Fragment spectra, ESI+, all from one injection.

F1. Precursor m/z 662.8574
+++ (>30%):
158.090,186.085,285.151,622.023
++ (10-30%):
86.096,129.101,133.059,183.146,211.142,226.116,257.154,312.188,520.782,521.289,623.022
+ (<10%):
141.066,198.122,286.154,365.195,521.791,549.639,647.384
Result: By mass alone: 141.066 C6H9N2O2+, 86.096 C5H12N+. It comes off at 220 s.

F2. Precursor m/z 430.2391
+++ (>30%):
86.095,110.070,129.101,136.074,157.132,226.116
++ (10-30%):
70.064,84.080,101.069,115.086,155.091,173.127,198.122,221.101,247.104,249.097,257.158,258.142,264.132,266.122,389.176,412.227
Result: Losses from the precursor: H2O to 412.227. By mass alone: 155.091 C6H11N4O+, 115.086 C5H11N2O+, 84.080 C5H10N+, 70.064 C4H8N+. It comes off at 221 s.

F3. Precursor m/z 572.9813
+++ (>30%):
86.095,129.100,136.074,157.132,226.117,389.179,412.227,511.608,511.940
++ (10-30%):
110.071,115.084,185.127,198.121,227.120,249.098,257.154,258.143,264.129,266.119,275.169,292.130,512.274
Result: By mass alone: 110.071 C5H8N3+. It comes off at 222 s.

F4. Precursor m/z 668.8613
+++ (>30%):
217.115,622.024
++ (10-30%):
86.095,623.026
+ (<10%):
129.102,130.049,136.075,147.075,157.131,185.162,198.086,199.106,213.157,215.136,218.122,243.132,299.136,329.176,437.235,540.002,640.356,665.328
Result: By mass alone: 136.075 C8H10NO+, 130.049 C5H8NO3+, 86.095 C5H12N+. It comes off at 224 s.

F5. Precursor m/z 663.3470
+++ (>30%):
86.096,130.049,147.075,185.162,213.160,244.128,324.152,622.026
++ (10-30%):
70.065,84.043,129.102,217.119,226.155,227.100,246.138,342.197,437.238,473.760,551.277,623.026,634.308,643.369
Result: By mass alone: 130.049 C5H8NO3+, 86.096 C5H12N+, 84.043 C4H6NO+, 70.065 C4H8N+. It comes off at 225 s.

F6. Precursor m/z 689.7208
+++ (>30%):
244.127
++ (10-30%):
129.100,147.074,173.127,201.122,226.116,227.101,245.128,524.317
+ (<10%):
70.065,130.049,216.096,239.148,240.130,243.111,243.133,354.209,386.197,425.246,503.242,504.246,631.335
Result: By mass alone: 130.049 C5H8NO3+, 70.065 C4H8N+. It comes off at 228 s.

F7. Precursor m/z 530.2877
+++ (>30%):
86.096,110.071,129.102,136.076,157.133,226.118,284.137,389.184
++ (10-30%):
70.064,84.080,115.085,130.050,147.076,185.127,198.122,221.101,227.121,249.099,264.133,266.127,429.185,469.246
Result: By mass alone: 157.133 C8H17N2O+, 147.076 C5H11N2O3+, 130.050 C5H8NO3+, 110.071 C5H8N3+, 86.096 C5H12N+, 84.080 C5H10N+, 70.064 C4H8N+. It comes off at 230 s.

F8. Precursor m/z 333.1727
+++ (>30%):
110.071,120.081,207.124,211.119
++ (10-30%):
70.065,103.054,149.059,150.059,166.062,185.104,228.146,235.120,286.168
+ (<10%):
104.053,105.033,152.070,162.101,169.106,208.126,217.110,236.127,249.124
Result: By mass alone: 120.081 C8H10N+, 110.071 C5H8N3+, 103.054 C8H7+, 70.065 C4H8N+. It comes off at 233 s.

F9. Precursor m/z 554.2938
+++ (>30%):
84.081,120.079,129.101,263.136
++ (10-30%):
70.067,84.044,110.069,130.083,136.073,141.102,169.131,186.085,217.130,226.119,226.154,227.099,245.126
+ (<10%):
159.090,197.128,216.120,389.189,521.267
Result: By mass alone: 141.102 C7H13N2O+, 84.081 C5H10N+, 84.044 C4H6NO+. It comes off at 235 s.

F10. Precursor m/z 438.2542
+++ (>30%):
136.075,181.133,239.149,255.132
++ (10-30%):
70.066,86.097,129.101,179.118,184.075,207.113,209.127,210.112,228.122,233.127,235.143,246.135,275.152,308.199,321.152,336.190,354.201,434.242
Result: By mass alone: 86.097 C5H12N+. It comes off at 236 s.

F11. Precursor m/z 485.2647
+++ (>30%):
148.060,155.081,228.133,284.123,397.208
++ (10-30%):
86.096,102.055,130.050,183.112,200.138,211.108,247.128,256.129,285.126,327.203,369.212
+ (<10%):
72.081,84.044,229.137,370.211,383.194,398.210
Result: By mass alone: 155.081 C7H11N2O2+, 130.050 C5H8NO3+, 102.055 C4H8NO2+, 86.096 C5H12N+, 84.044 C4H6NO+. It comes off at 236 s.

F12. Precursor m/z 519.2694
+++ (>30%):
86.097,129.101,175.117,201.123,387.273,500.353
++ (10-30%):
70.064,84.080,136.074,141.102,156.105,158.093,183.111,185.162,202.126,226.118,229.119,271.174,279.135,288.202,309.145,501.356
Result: By mass alone: 141.102 C7H13N2O+, 86.097 C5H12N+, 70.064 C4H8N+. It comes off at 236 s.

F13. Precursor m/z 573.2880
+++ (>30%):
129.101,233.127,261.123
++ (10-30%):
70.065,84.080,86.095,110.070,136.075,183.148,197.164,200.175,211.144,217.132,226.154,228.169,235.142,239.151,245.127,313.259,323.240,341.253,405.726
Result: By mass alone: 136.075 C8H10NO+, 84.080 C5H10N+, 70.065 C4H8N+. It comes off at 237 s.

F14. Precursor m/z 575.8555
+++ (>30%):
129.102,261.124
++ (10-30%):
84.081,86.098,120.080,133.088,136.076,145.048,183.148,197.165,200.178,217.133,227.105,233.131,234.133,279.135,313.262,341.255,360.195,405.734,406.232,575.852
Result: By mass alone: 120.080 C8H10N+. It comes off at 239 s.

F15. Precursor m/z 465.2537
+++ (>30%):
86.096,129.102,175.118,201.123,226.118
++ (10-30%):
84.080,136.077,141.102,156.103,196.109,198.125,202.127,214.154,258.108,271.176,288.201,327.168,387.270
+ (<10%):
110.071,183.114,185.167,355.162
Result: By mass alone: 141.102 C7H13N2O+, 110.071 C5H8N3+, 86.096 C5H12N+. It comes off at 239 s.

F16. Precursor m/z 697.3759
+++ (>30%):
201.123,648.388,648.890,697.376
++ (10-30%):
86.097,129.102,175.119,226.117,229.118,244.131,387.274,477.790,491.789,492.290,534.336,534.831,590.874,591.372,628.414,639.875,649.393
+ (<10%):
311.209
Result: By mass alone: 86.097 C5H12N+. It comes off at 239 s.

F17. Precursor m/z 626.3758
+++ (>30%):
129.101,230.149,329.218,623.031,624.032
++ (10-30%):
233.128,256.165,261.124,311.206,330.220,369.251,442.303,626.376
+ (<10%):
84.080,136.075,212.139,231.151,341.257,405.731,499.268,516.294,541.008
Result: By mass alone: 136.075 C8H10NO+, 84.080 C5H10N+. It comes off at 241 s.

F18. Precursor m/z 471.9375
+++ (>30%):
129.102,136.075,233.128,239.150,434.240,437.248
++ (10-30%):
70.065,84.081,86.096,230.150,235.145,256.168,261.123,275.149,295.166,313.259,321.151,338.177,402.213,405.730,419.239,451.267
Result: By mass alone: 136.075 C8H10NO+, 86.096 C5H12N+, 84.081 C5H10N+, 70.065 C4H8N+. It comes off at 241 s.

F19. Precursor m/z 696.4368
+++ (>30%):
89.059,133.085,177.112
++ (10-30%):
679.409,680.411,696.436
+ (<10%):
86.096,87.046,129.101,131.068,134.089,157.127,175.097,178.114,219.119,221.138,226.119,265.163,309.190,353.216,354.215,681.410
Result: [M+NH4]+ of C30H62O16, probably HO-PEG15-OH, OCCOCCOCCOCCOCCOCCOCCOCCOCCOCCOCCOCCOCCOCCOCCO. Class: Organooxygen compounds. Estimated probability 0.75. It comes off at 243 s.
Fragment ions: m/z 89.059 C4H9O2+; m/z 133.085 C6H13O3+; m/z 175.097 C8H15O4+; m/z 177.112 C8H17O4+; m/z 221.138 C10H21O5+; m/z 265.163 C12H25O6+; m/z 309.190 C14H29O7+; m/z 679.409 C30H63O16+ loss of NH3; m/z 696.436 C30H66NO16+ (precursor)
Structure candidates for C30H62O16 [M+NH4]+, most likely first: HO-PEG15-OH, OCCOCCOCCOCCOCCOCCOCCOCCOCCOCCOCCOCCOCCOCCOCCO, p=0.75; none of these, p=0.25

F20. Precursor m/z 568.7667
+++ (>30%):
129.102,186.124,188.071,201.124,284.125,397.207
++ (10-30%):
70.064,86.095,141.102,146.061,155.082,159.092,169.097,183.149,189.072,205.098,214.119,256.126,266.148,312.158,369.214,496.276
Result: By mass alone: 159.092 C10H11N2+, 141.102 C7H13N2O+, 70.064 C4H8N+. It comes off at 243 s.

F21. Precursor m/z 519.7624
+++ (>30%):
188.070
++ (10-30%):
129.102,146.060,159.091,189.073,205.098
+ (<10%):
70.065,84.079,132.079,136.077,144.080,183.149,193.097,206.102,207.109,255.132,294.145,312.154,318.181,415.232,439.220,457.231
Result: By mass alone: 159.091 C10H11N2+. It comes off at 244 s.

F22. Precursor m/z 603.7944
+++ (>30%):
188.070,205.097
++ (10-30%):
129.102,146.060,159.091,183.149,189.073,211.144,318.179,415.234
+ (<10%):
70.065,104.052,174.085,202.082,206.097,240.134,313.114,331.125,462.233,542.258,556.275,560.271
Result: By mass alone: 159.091 C10H11N2+, 70.065 C4H8N+. It comes off at 245 s.

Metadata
Source given for the study: food metagenome
Acquired on: maXis
Method: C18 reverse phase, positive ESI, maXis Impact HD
Extract: ethanol-water
Material: food
Dataset: GFOP - Food - Plate1-26;28
Tags: Food, Global FoodOmics, GFOP, Beverage
MassIVE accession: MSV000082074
